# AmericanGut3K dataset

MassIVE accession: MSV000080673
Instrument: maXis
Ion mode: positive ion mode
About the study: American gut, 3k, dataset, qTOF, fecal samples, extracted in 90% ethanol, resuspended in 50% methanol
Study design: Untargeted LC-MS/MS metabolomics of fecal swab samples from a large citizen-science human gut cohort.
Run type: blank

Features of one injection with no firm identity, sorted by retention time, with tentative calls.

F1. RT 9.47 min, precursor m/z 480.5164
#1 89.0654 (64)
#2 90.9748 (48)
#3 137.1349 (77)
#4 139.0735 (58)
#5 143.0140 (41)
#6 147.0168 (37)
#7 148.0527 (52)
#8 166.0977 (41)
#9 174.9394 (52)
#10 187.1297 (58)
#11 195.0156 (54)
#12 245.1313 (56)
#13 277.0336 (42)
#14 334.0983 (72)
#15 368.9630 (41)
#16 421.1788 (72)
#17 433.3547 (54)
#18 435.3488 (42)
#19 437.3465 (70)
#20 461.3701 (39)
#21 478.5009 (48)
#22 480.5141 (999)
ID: Tentative composition C32H66NO+. This scan alone may not settle the call.

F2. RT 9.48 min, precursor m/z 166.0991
#1 83.0615 (38)
#2 84.0464 (38)
#3 105.0698 (9)
#4 108.0844 (14)
#5 123.0771 (19)
#6 124.0649 (18)
#7 124.0872 (785) [C6H10N3+ (loss of C2H2O)]
#8 125.0699 (51) [C6H9N2O+ (loss of C2H3N)]
#9 148.0872 (25)
#10 149.0763 (33)
#11 150.0680 (10)
#12 166.0978 (999) [C8H12N3O+ precursor]
ID: Likely formula C8H11N3O ([M+H]+, ion C8H12N3O+).
Candidates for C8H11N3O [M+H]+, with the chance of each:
  N-(2,4-diaminophenyl)acetamide, CC(=O)Nc1ccc(N)cc1N, p=6%
  CC(=O)Nc1ccc(C)c(N)n1 (in silico), p=5%
  CC(=O)Nc1nc(N)ccc1C (in silico), p=4%
  CC(=O)Nc1cc(C)cc(N)n1 (in silico), p=4%
  none of these, p=81%

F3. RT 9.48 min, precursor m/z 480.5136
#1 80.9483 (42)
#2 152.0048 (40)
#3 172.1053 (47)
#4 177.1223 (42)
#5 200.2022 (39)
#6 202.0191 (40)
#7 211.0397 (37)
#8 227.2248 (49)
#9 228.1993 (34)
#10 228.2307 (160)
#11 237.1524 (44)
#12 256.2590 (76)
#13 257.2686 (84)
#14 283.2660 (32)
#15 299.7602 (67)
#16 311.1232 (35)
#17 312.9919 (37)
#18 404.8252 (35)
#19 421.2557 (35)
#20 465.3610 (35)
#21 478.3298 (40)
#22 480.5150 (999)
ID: Tentative composition C32H66NO+.

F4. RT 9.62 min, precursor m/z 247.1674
#1 80.9480 (176)
#2 107.9643 (38)
#3 124.0863 (999) [C6H10N3+]
#4 148.0848 (106)
#5 181.9714 (49)
#6 190.1134 (51)
#7 247.1683 (203) [C12H19N6+ precursor]
ID: Tentative composition C12H19N6+. This scan alone may not settle the call.

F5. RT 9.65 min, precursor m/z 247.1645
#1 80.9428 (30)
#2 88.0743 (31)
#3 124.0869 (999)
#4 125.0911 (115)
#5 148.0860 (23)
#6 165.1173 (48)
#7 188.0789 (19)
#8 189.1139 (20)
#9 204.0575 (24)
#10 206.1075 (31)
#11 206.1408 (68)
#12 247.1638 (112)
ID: The ion is C11H23N2O4+. This scan alone may not settle the call.

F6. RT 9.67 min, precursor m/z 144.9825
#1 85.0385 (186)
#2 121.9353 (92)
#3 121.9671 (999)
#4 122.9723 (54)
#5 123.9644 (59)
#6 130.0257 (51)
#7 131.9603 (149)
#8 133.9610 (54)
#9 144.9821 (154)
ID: Reads as inorganic or metal-containing ion.

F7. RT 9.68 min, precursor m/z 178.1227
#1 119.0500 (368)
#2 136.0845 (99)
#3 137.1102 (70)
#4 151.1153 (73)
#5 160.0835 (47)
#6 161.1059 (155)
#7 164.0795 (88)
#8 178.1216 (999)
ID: The ion is C11H16NO+. This scan alone may not settle the call.

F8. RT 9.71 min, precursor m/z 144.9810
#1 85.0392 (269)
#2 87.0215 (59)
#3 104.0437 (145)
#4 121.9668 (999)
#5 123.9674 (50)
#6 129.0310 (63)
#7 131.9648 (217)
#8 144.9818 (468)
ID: The ion is C2H7ClO3P+. This scan alone may not settle the call. Much of the strong signal is not assigned to this ion.

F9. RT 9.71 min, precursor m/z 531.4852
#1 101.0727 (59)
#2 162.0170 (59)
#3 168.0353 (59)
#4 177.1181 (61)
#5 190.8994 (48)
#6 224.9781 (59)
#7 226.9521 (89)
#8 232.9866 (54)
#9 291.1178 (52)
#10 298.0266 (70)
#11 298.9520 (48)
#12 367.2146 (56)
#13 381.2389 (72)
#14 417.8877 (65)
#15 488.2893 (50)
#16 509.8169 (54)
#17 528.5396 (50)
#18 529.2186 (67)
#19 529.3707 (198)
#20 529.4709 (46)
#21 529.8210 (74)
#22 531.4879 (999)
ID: Tentative composition C32H64N2NaO2+. Another ion of the same compound would help confirm this.

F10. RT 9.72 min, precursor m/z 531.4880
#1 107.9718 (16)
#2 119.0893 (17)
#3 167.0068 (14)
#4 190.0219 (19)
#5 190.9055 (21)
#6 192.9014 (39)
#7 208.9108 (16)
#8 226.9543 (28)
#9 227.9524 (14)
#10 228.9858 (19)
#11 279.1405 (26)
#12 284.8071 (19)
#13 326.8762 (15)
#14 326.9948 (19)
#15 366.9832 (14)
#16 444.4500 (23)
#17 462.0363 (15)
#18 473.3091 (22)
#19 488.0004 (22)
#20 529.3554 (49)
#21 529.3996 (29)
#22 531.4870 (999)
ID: Tentative composition C32H64N2NaO2+. Another ion of the same compound would help confirm this.

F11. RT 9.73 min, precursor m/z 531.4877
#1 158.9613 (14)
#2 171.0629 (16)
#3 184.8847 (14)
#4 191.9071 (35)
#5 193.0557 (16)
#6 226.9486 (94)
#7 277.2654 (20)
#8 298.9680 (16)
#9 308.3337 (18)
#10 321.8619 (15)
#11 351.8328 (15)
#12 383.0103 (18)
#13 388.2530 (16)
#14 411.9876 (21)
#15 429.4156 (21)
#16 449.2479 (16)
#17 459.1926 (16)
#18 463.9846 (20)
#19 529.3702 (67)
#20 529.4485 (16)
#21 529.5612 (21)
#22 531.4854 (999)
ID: Tentative composition C32H64N2NaO2+. Another ion of the same compound would help confirm this.

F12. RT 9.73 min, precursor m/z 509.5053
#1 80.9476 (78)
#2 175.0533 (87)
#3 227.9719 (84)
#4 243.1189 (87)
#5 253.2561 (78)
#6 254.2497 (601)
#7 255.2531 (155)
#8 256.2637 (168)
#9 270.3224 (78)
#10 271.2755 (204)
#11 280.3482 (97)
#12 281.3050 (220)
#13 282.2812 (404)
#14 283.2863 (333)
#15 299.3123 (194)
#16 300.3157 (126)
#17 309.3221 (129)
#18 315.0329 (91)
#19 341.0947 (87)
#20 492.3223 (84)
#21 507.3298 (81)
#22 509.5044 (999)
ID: Tentative composition C32H65N2O2+. This scan alone may not settle the call.

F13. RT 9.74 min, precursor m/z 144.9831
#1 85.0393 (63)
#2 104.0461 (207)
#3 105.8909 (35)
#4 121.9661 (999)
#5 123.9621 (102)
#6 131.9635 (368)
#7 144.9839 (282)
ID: Tentative composition C5H2N2NaS+. This scan alone may not settle the call. Much of the strong signal is not assigned to this ion.

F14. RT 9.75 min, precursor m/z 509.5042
#1 152.0090 (102)
#2 157.1244 (102)
#3 162.9110 (115)
#4 169.0331 (88)
#5 177.1201 (125)
#6 196.1623 (108)
#7 226.2110 (115)
#8 253.2675 (305)
#9 254.2487 (755) [C16H32NO+]
#10 255.2532 (156)
#11 271.2777 (156)
#12 276.9841 (129)
#13 281.2932 (254) [C18H37N2+]
#14 282.2800 (999) [C18H36NO+]
#15 283.2847 (203)
#16 299.3061 (230) [C18H39N2O+]
#17 301.3139 (91)
#18 310.3139 (210)
#19 336.1628 (98)
#20 467.0287 (102)
#21 507.3345 (305)
#22 509.5040 (752) [C32H65N2O2+ precursor]
ID: Tentative composition C32H65N2O2+. Class: Fatty Acyls.
Candidates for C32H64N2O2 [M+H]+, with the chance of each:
  N-[2-(tetradecanoylamino)ethyl]hexadecanamide, CCCCCCCCCCCCCCCC(=O)NCCNC(=O)CCCCCCCCCCCCC, p=7%
  N-[4-(tetradecanoylamino)butyl]tetradecanamide, CCCCCCCCCCCCCC(=O)NCCCCNC(=O)CCCCCCCCCCCCC, p=5%
  none of these, p=88%

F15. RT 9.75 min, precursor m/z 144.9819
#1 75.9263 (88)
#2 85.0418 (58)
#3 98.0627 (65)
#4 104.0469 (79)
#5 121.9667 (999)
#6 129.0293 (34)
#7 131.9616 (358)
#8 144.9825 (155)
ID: Tentative composition C2H7ClO3P+. This scan alone may not settle the call. Much of the strong signal is not assigned to this ion.

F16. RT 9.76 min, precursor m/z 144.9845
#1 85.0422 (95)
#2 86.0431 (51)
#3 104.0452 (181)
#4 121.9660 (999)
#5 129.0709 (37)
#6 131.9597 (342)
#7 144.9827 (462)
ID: Reads as inorganic or metal-containing ion. This scan alone may not settle the call.

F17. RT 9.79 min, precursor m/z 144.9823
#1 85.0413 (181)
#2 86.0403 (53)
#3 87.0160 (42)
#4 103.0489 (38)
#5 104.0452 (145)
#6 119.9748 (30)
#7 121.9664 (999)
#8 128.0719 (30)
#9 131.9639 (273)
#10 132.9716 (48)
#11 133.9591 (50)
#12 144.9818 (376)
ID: Reads as inorganic or metal-containing ion.

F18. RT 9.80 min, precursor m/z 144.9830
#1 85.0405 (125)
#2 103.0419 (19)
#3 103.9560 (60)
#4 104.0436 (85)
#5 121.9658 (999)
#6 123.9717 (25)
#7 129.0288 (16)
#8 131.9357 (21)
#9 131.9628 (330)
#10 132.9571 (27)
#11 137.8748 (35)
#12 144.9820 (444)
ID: Reads as inorganic or metal-containing ion.

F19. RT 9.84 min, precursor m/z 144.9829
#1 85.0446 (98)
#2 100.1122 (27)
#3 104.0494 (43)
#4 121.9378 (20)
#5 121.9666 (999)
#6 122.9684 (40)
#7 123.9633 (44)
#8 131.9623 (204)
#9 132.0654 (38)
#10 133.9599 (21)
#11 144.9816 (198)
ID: Reads as inorganic or metal-containing ion.

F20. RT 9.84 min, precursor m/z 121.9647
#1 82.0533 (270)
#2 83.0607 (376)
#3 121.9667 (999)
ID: Reads as inorganic or metal-containing ion. This scan alone may not settle the call.

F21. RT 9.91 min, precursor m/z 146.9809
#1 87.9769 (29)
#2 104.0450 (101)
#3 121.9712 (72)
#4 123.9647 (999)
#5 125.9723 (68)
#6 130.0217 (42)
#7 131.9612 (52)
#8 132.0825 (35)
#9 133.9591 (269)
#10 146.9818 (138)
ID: Reads as inorganic or metal-containing ion.

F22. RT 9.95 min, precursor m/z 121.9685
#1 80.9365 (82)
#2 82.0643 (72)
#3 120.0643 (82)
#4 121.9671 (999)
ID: Reads as inorganic or metal-containing ion. This scan alone may not settle the call.
